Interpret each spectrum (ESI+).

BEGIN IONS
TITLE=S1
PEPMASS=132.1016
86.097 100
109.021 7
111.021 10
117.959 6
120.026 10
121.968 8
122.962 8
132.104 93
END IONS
Mass differences fit CH2O2 to 86.097. Ranked ion formulas (unconfirmed): C6H14NO2+ (score 0.38, explains 37%). Retention 559 s.

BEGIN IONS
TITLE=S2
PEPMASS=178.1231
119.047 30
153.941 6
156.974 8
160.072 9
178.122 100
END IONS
Best ion formula, uncertain: C11H16NO+. A better scan would help confirm this. Retention 560 s.

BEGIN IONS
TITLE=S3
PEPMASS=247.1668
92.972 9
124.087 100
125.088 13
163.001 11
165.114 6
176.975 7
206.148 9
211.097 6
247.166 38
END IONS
Best ion formula, uncertain: C12H19N6+. A better scan would help confirm this. Estimated probability 0.71. Retention 570 s.
Assigned peaks: 124.087: C6H10N3+ (loss of C6H9N3); 247.166: precursor

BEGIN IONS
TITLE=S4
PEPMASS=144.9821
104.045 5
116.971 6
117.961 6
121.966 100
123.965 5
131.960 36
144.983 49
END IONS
Likely inorganic or metal-containing ion. Estimated probability 0.80. Retention 574 s.

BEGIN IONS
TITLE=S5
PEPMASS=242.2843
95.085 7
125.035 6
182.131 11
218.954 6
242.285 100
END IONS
Best ion formula, uncertain: C16H36N+. Retention 576 s.

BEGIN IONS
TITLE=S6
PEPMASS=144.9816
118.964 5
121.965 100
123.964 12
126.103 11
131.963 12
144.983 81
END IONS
Likely inorganic or metal-containing ion. Estimated probability 0.80. Retention 609 s.

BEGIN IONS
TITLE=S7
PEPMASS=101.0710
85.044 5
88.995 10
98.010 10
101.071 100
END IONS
Likely formula C4H8N2O ([M+H]+, ion C4H9N2O+). Retention 611 s.

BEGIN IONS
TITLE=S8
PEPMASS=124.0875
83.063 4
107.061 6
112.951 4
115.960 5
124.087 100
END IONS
Best ion formula, uncertain: C6H10N3+. Retention 612 s.

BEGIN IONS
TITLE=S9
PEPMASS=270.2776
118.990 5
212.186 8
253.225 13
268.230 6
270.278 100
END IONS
Best ion formula, uncertain: C17H36NO+. A better scan would help confirm this. Retention 623 s.

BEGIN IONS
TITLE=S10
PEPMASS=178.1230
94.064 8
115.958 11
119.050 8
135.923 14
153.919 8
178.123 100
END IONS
Best ion formula, uncertain: C11H16NO+. Retention 627 s.

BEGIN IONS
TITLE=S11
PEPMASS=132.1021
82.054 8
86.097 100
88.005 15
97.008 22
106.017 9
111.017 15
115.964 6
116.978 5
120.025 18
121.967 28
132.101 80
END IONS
[M+H]+ of C6H13NO2; a weak lead is Leucine, CC(C)CC(N)C(=O)O or something close to it. Class: Carboxylic acids and derivatives. Estimated probability 0.61. Retention 630 s.
Candidates for C6H13NO2 [M+H]+, with the chance of each: Leucine, CC(C)CC(N)C(=O)O (0.61); Isoleucine, CCC(C)C(N)C(=O)O (0.08); none of these (0.31)
Assigned peaks: 86.097: C5H12N+ (loss of CH2O2); 132.101: precursor

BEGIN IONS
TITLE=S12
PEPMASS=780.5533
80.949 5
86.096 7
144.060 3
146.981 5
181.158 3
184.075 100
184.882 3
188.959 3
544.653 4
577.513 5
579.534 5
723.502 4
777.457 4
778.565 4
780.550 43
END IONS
Likely formula C44H78NO8P ([M+H]+, ion C44H79NO8P+). Class: Glycerophospholipids. Estimated probability 0.98. Retention 640 s.
Assigned peaks: 86.096: C5H12N+; 184.075: C12H10NO+; 579.534: C37H71O4+; 780.550: precursor

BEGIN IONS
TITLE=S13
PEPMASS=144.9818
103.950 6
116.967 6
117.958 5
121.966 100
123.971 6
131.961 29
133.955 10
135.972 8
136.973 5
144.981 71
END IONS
Likely inorganic or metal-containing ion. Estimated probability 0.80. Retention 641 s.

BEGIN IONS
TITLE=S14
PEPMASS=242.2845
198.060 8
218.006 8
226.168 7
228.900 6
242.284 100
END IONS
Best ion formula, uncertain: C16H36N+. Retention 642 s.

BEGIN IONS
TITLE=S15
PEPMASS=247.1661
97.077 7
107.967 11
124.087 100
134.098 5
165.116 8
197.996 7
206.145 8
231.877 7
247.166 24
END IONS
Ion formula C12H19N6+; adduct and structure open. A better scan would help confirm this. Estimated probability 0.95. Retention 647 s.
Assigned peaks: 97.077: C5H9N2+ (loss of C7H10N4); 124.087: C6H10N3+ (loss of C6H9N3); 247.166: precursor

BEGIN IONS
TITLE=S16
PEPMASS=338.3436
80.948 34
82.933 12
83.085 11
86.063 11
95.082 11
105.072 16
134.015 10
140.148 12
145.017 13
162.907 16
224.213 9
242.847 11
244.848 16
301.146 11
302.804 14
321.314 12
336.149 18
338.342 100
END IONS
Best ion formula, uncertain: C22H44NO+. The call may need more than this one scan. Much of the strong signal is not assigned to this ion. Retention 652 s.

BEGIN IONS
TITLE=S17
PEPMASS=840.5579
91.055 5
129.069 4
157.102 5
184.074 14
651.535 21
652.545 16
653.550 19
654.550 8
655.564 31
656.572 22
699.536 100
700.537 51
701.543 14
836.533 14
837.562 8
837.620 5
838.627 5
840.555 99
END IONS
Best ion formula, uncertain: C49H79NO8P+. A better scan would help confirm this. Estimated probability 0.69. Retention 652 s.
Assigned peaks: 129.069: C10H9+; 653.550: C43H73O4+ (loss of C6H6NO4P); 655.564: C43H75O4+ (loss of C6H4NO4P); 656.572: C46H74NO+ (loss of C3H5O7P); 699.536: C47H71O4+ (loss of C2H8NO4P); 840.555: precursor

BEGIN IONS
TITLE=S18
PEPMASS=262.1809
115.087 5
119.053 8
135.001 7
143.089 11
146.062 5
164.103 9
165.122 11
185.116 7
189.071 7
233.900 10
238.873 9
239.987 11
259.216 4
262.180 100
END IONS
Best ion formula, uncertain: C16H24NO2+. A better scan would help confirm this. Retention 653 s.

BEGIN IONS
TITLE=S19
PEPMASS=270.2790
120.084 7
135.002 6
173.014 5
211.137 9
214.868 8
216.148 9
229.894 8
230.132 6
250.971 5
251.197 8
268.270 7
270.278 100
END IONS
Best ion formula, uncertain: C17H36NO+. A better scan would help confirm this. Retention 654 s.

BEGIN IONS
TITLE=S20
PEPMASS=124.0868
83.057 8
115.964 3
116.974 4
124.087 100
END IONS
Ion formula C6H10N3+; adduct and structure open. A better scan would help confirm this. Retention 656 s.

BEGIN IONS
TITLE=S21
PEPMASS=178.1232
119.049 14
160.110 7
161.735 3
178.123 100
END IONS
Likely formula C11H15NO ([M+H]+, ion C11H16NO+). A better scan would help confirm this. Estimated probability 0.83. Retention 661 s.
Assigned peaks: 119.049: C8H7O+ (loss of C3H9N); 160.110: C11H14N+ (loss of H2O); 178.123: precursor

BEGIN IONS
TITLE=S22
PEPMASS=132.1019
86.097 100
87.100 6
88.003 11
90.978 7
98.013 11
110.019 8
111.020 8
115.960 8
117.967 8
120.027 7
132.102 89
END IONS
Likely formula C6H13NO2 ([M+H]+, ion C6H14NO2+). Class: Carboxylic acids and derivatives. A better scan would help confirm this. Estimated probability 0.92. Retention 663 s.
Candidates for C6H13NO2 [M+H]+, with the chance of each: Leucine, CC(C)CC(N)C(=O)O (0.39); Isoleucine, CCC(C)C(N)C(=O)O (0.11); none of these (0.50)
Assigned peaks: 86.097: C5H12N+ (loss of CH2O2); 132.102: precursor

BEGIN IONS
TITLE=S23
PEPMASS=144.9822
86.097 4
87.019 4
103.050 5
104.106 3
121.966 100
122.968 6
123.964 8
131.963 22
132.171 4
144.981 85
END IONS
Likely inorganic or metal-containing ion. Estimated probability 0.80. Retention 674 s.

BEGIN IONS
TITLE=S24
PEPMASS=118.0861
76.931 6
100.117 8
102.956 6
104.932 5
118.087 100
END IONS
Ion formula C5H12NO2+; adduct and structure open. Retention 675 s.

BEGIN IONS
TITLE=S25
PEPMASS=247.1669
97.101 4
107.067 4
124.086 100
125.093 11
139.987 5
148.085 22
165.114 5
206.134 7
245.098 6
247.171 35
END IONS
Best ion formula, uncertain: C12H19N6+. Estimated probability 0.74. Retention 680 s.
Assigned peaks: 124.086: C6H10N3+ (loss of C6H9N3); 148.085: C8H10N3+ (loss of C4H9N3)

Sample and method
Mass spectrometer: maXis
Sample: run type: pooled QC
Title: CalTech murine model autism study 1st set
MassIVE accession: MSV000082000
